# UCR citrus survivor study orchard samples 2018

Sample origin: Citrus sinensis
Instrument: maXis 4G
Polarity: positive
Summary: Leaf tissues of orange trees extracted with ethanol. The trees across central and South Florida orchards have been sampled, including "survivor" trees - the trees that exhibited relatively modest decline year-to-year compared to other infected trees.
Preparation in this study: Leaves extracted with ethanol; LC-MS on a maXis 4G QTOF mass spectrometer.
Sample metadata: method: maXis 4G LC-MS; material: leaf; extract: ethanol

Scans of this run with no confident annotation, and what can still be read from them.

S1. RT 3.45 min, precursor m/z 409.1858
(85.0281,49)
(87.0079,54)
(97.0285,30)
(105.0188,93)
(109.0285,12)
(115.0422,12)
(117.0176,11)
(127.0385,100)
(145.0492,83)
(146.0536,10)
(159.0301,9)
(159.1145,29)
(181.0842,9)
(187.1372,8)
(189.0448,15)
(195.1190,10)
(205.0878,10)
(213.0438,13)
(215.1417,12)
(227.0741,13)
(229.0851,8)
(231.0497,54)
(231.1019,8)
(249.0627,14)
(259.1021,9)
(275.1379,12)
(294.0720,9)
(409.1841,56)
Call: Ion formula probably C21H29O8+. Estimated probability 0.62.
Peak formulas, by exact mass: m/z 409.1841 C21H29O8+ precursor; m/z 231.1019 C14H15O3+; m/z 231.0497 C9H11O7+; m/z 229.0851 C14H13O3+; m/z 145.0492 C6H9O4+; m/z 127.0385 C6H7O3+; m/z 117.0176 C4H5O4+; m/z 109.0285 C6H5O2+; m/z 105.0188 C3H5O4+; m/z 97.0285 C5H5O2+; m/z 87.0079 C3H3O3+; m/z 85.0281 C4H5O2+

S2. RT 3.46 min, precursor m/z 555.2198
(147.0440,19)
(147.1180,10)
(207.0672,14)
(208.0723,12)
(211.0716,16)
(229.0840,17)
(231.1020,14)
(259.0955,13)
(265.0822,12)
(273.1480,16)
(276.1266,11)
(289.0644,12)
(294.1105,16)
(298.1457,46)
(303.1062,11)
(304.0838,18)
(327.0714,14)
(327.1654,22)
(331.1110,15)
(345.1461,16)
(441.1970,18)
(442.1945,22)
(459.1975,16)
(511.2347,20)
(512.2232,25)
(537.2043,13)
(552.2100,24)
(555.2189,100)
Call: Ion formula probably C28H36NaO10+. This scan alone may not settle the call.

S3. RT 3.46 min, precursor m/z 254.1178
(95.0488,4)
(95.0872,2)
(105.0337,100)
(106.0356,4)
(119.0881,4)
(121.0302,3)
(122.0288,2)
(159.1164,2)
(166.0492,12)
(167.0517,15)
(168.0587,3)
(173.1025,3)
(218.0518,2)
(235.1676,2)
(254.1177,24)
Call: Ion formula probably C16H16NO2+. This scan alone may not settle the call. Estimated probability 0.89.
Peak formulas, by exact mass: m/z 254.1177 C16H16NO2+ precursor; m/z 105.0337 C7H5O+

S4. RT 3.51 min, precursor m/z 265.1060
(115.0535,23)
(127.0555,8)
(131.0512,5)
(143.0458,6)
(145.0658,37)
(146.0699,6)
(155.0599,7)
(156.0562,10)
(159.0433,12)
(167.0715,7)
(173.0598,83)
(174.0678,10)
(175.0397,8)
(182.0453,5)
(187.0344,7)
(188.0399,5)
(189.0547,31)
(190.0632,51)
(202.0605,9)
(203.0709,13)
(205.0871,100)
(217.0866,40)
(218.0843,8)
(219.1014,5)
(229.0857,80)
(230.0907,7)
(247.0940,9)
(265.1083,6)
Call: Likely formula C14H16O5 ([M+H]+, ion C14H17O5+). Estimated probability 0.81.
Peak formulas, by exact mass: m/z 265.1083 C14H17O5+ precursor; m/z 229.0857 C14H13O3+ loss of 2 H2O; m/z 219.1014 C13H15O3+ loss of CH2O2; m/z 217.0866 C13H13O3+ loss of CH4O2; m/z 205.0871 C12H13O3+ loss of C2H4O2; m/z 203.0709 C12H11O3+ loss of C2H6O2; m/z 190.0632 C11H10O3+•; m/z 189.0547 C11H9O3+ loss of C3H8O2; m/z 175.0397 C10H7O3+ loss of C4H10O2; m/z 173.0598 C11H9O2+ loss of C3H8O3; m/z 159.0433 C10H7O2+; m/z 156.0562 C11H8O+•; m/z 145.0658 C10H9O+; m/z 115.0535 C9H7+

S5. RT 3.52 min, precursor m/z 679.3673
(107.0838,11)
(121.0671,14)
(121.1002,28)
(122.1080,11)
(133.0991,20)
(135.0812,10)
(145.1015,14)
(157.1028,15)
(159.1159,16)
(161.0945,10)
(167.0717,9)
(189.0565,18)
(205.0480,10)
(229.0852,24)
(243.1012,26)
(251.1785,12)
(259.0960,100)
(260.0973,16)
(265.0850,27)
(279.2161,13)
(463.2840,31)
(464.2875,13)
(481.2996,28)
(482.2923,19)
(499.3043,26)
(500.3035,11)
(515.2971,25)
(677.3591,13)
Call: The ion is C36H55O12+. This scan alone may not settle the call. Estimated probability 0.91.
Peak formulas, by exact mass: m/z 499.3043 C30H43O6+; m/z 481.2996 C23H45O10+; m/z 279.2161 C14H31O5+; m/z 265.0850 C17H13O3+; m/z 259.0960 C15H15O4+; m/z 251.1785 C19H23+; m/z 243.1012 C15H15O3+; m/z 229.0852 C14H13O3+; m/z 159.1159 C12H15+; m/z 145.1015 C11H13+; m/z 135.0812 C9H11O+

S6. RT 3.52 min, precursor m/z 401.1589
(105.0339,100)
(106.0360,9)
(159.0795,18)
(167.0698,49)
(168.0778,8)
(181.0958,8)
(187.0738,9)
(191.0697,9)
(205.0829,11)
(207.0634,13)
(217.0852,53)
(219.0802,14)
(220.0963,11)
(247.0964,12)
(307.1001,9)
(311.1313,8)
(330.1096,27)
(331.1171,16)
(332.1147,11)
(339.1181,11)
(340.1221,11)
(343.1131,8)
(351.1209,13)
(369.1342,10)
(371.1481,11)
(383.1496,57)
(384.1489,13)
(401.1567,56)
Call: Precursor loses H2O to 383.1496, CH2O to 371.1481. Candidate ion formulas, none certain: C21H22N4NaO3+ 0.10. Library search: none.

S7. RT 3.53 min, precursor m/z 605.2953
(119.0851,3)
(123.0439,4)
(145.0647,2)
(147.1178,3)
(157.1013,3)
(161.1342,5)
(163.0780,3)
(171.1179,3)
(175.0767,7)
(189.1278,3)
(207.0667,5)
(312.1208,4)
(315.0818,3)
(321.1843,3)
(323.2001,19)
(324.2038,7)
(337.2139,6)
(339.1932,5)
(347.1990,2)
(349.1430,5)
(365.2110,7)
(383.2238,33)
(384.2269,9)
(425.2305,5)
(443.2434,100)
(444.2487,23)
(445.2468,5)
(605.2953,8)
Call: Likely formula C32H44O11 ([M+H]+, ion C32H45O11+). Estimated probability 0.73.
Candidates for C32H44O11 [M+H]+, with the chance of each: 0.23 CC(=O)OC1C(c2ccc(=O)oc2)C2(C)CCC3C(CCC4CC(OC5OC(CO)C(O)C(O)C5O)CCC43C)C23OC13; 0.07 CC(=O)OC1CC2(O)C3CCC4=CC(OC5OC(CO)C(O)C(O)C5O)CCC4(C)C3CCC2(C)C1c1ccc(=O)oc1; 0.70 not listed
Peak formulas, by exact mass: m/z 605.2953 C32H45O11+ precursor; m/z 443.2434 C26H35O6+; m/z 425.2305 C26H33O5+; m/z 383.2238 C24H31O4+; m/z 365.2110 C24H29O3+; m/z 323.2001 C22H27O2+

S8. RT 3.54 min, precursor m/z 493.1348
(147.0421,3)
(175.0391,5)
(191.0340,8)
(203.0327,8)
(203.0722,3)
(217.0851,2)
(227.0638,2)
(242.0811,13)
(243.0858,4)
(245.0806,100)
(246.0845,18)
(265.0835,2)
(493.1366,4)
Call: Ion formula probably C23H25O12+. Estimated probability 0.69.
Peak formulas, by exact mass: m/z 493.1366 C23H25O12+ precursor; m/z 245.0806 C14H13O4+; m/z 191.0340 C10H7O4+; m/z 175.0391 C10H7O3+

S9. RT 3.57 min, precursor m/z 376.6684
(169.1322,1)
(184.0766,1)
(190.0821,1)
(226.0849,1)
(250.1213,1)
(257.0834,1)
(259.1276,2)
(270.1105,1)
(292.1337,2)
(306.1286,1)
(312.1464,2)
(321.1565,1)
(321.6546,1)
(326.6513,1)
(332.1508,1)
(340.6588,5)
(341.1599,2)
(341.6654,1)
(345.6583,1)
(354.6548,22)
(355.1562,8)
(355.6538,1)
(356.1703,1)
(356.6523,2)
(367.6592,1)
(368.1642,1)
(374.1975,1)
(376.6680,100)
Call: Likely inorganic or metal-containing ion. This scan alone may not settle the call. Estimated probability 0.78.

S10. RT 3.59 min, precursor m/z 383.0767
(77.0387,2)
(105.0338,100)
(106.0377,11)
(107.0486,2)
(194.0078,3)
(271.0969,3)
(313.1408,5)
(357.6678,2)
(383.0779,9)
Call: Ion formula probably C20H15O8+. This scan alone may not settle the call. Estimated probability 0.72.
Candidates for C20H14O8 [M+H]+, with the chance of each: 0.12 (3,8-diacetyloxy-2-oxochromen-4-yl) benzoate, CC(=O)Oc1c(OC(=O)c2ccccc2)c2cccc(OC(C)=O)c2oc1=O; 0.11 (4,8-diacetyloxy-2-oxochromen-3-yl) benzoate, CC(=O)Oc1c(OC(=O)c2ccccc2)c(=O)oc2c(OC(C)=O)cccc12; 0.08 (4,5-diacetyloxy-2-oxochromen-3-yl) benzoate, CC(=O)Oc1cccc2oc(=O)c(OC(=O)c3ccccc3)c(OC(C)=O)c12; 0.06 (3,7-diacetyloxy-2-oxochromen-4-yl) benzoate, CC(=O)Oc1ccc2c(OC(=O)c3ccccc3)c(OC(C)=O)c(=O)oc2c1; 0.06 (3,5-diacetyloxy-2-oxochromen-4-yl) benzoate, CC(=O)Oc1c(OC(=O)c2ccccc2)c2c(OC(C)=O)cccc2oc1=O; 0.57 not listed
Peak formulas, by exact mass: m/z 383.0779 C20H15O8+ precursor; m/z 105.0338 C7H5O+

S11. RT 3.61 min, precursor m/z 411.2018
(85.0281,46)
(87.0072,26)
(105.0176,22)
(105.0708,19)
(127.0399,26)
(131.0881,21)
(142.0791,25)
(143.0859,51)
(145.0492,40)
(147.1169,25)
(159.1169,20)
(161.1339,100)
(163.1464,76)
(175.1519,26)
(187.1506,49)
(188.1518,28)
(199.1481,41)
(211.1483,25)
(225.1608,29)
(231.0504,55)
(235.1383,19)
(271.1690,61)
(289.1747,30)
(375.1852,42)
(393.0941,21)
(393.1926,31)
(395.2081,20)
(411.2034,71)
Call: Ion formula probably C21H31O8+.

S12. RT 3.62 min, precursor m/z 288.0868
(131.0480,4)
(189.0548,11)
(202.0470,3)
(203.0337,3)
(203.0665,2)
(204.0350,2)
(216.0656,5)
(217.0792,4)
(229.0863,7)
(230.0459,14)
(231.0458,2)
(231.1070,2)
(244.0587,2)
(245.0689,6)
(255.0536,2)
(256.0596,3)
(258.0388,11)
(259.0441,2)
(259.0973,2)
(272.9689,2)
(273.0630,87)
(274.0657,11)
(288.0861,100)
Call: Likely formula C15H13NO5 ([M+H]+, ion C15H14NO5+). This scan alone may not settle the call. Estimated probability 0.93.
Candidates for C15H13NO5 [M+H]+, with the chance of each: 0.22 Citrusinine II, COc1c(O)cc(O)c2c(=O)c3cccc(O)c3n(C)c12; 0.04 COc1c(O)cc(OC)c2c(=O)c3cccc(O)c3[nH]c12 (in silico); 0.74 not listed
Peak formulas, by exact mass: m/z 288.0861 C15H14NO5+ precursor; m/z 273.0630 C14H11NO5+•; m/z 258.0388 C13H8NO5+ loss of C2H6; m/z 230.0459 C12H8NO4+ loss of C3H6O; m/z 229.0863 C14H13O3+ loss of CHNO2; m/z 216.0656 C12H10NO3+ loss of C3H4O2; m/z 189.0548 C11H9O3+ loss of C4H5NO2

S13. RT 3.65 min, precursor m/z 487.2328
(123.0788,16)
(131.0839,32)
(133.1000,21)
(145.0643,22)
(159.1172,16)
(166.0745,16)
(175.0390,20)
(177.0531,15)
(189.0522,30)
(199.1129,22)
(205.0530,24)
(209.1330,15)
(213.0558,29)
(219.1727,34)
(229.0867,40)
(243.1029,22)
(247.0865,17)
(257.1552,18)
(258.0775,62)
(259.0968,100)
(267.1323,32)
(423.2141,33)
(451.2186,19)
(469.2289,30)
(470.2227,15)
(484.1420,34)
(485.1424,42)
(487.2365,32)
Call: The ion is C27H35O8+. This scan alone may not settle the call.

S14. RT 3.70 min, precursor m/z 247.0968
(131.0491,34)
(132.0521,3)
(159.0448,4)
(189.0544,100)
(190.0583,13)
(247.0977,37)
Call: [M+H]+ of C14H14O4; a weak lead is 7-methoxy-8-(3-oxobutyl)chromen-2-one, COc1ccc2ccc(=O)oc2c1CCC(C)=O or something close to it. Likely class: Coumarins and derivatives. Estimated probability 0.51.
Candidates for C14H14O4 [M+H]+, with the chance of each: 0.42 7-methoxy-8-(3-oxobutyl)chromen-2-one, COc1ccc2ccc(=O)oc2c1CCC(C)=O; 0.58 not listed
Peak formulas, by exact mass: m/z 247.0977 C14H15O4+ precursor; m/z 189.0544 C11H9O3+ loss of C3H6O; m/z 131.0491 C9H7O+

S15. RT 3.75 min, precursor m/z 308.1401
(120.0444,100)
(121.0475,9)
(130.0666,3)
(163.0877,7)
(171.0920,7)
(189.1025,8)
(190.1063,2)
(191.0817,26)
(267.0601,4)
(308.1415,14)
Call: Likely formula C18H17N3O2 ([M+H]+, ion C18H18N3O2+). Estimated probability 0.89.
Peak formulas, by exact mass: m/z 308.1415 C18H18N3O2+ precursor; m/z 191.0817 C10H11N2O2+; m/z 189.1025 C11H13N2O+; m/z 171.0920 C11H11N2+; m/z 120.0444 C7H6NO+

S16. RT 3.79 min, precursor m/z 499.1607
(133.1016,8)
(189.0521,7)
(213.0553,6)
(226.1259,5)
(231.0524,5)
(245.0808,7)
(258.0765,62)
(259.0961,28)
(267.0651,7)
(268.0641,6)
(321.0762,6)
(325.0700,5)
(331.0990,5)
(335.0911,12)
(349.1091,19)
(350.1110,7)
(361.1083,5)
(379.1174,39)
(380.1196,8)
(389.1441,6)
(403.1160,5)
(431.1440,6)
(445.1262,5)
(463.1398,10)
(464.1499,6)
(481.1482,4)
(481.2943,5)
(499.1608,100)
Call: Likely formula C26H26O10 ([M+H]+, ion C26H27O10+). This scan alone may not settle the call. Estimated probability 0.87.
Peak formulas, by exact mass: m/z 499.1608 C26H27O10+ precursor; m/z 481.1482 C26H25O9+ loss of H2O; m/z 463.1398 C26H23O8+ loss of 2 H2O; m/z 445.1262 C26H21O7+ loss of 3 H2O; m/z 403.1160 C24H19O6+ loss of C2H8O4; m/z 379.1174 C22H19O6+; m/z 361.1083 C22H17O5+; m/z 335.0911 C20H15O5+; m/z 325.0700 C18H13O6+; m/z 321.0762 C19H13O5+; m/z 267.0651 C16H11O4+; m/z 259.0961 C15H15O4+; m/z 245.0808 C14H13O4+; m/z 213.0553 C13H9O3+; m/z 133.1016 C10H13+

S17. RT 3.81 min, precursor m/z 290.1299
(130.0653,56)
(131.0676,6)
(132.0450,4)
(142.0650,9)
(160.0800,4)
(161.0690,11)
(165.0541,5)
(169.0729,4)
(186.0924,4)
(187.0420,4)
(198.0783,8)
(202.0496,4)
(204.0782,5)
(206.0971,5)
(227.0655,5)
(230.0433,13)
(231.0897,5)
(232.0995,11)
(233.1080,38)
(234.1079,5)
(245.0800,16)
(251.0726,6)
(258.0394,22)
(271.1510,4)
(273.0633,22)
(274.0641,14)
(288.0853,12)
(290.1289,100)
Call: Ion formula probably C18H16N3O+. This scan alone may not settle the call.

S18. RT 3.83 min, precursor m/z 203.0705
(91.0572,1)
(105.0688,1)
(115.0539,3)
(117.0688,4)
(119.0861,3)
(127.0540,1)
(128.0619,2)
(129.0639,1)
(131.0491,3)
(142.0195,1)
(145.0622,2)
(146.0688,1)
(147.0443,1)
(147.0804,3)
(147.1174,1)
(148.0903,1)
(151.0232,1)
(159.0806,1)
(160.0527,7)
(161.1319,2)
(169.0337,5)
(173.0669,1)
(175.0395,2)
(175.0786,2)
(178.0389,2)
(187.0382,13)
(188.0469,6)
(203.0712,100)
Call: Likely formula C12H10O3 ([M+H]+, ion C12H11O3+). Estimated probability 0.86.
Candidates for C12H10O3 [M+H]+, with the chance of each: 0.10 6-ethenyl-7-methoxychromen-2-one, C=Cc1cc2ccc(=O)oc2cc1OC; 0.90 not listed
Peak formulas, by exact mass: m/z 203.0712 C12H11O3+ precursor; m/z 188.0469 C11H8O3+•; m/z 187.0382 C11H7O3+ loss of CH4; m/z 175.0395 C10H7O3+ loss of C2H4; m/z 160.0527 C10H8O2+•; m/z 159.0806 C11H11O+ loss of CO2; m/z 147.0804 C10H11O+ loss of C2O2; m/z 147.0443 C9H7O2+ loss of C3H4O; m/z 131.0491 C9H7O+ loss of C3H4O2; m/z 128.0619 C10H8+•; m/z 127.0540 C10H7+ loss of C2H4O3; m/z 119.0861 C9H11+ loss of C3O3; m/z 115.0539 C9H7+ loss of C3H4O3

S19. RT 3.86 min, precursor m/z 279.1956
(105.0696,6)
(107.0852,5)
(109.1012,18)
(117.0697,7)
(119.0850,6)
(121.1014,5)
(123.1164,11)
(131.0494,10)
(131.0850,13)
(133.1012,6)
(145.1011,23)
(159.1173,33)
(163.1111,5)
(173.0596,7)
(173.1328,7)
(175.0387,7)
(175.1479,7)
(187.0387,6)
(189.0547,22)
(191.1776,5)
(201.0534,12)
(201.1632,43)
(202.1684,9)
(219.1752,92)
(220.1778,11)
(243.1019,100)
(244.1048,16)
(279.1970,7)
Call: Ion formula probably C17H27O3+. Estimated probability 0.65.
Peak formulas, by exact mass: m/z 279.1970 C17H27O3+ precursor; m/z 219.1752 C15H23O+ loss of C2H4O2; m/z 201.1632 C15H21+ loss of C2H6O3; m/z 175.1479 C13H19+; m/z 173.1328 C13H17+; m/z 163.1111 C11H15O+; m/z 159.1173 C12H15+; m/z 145.1011 C11H13+; m/z 133.1012 C10H13+; m/z 131.0850 C10H11+; m/z 131.0494 C9H7O+; m/z 123.1164 C9H15+; m/z 121.1014 C9H13+; m/z 119.0850 C9H11+; m/z 117.0697 C9H9+; m/z 109.1012 C8H13+; m/z 107.0852 C8H11+; m/z 105.0696 C8H9+
